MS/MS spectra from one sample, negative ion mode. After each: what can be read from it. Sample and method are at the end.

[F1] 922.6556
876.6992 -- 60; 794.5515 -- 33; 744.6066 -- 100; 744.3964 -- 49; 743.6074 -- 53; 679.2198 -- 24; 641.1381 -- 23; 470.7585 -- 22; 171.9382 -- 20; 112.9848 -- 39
Tentative composition C52H93NO10P-. This scan alone may not settle the call. Some main peaks are unassigned, so the spectrum may be mixed. The spectrum may be mixed. RT 9.2 min. Energy setting: 35.

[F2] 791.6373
791.6372 -- 100 [C48H87O8- precursor]; 745.5999 -- 36 [C46H81O7- loss of C2H6O]; 655.5491 -- 50 [C39H75O7-]; 527.3926 -- 86 [C30H55O7-]; 525.3773 -- 47 [C30H53O7-]; 283.2625 -- 79 [C18H35O2-]; 281.2468 -- 47 [C18H33O2-]; 243.1220 -- 24 [C12H19O5-]; 187.0963 -- 38 [C9H15O4-]; 125.0963 -- 84 [C8H13O-]
Likely formula C48H88O8 ([M-H]-, ion C48H87O8-). RT 9.2 min. Energy setting: 35.

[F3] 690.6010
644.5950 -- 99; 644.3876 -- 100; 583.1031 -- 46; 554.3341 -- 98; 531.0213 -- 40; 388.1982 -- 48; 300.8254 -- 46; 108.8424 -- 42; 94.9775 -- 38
The ion is C43H80NO5-. This scan alone may not settle the call. Some main peaks are unassigned, so the spectrum may be mixed. RT 9.2 min. Energy setting: 35.

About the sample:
Organism: Homo sapiens
Mass spectrometer: Obitrap ID-X Tribrid
Run details: method: HILIC, negative ESI, metabolomics; decomposition stage: Fresh; clinical group: deceased body donor; material: tibial bone; time: 2-10 days (fresh, pre-placement)
Data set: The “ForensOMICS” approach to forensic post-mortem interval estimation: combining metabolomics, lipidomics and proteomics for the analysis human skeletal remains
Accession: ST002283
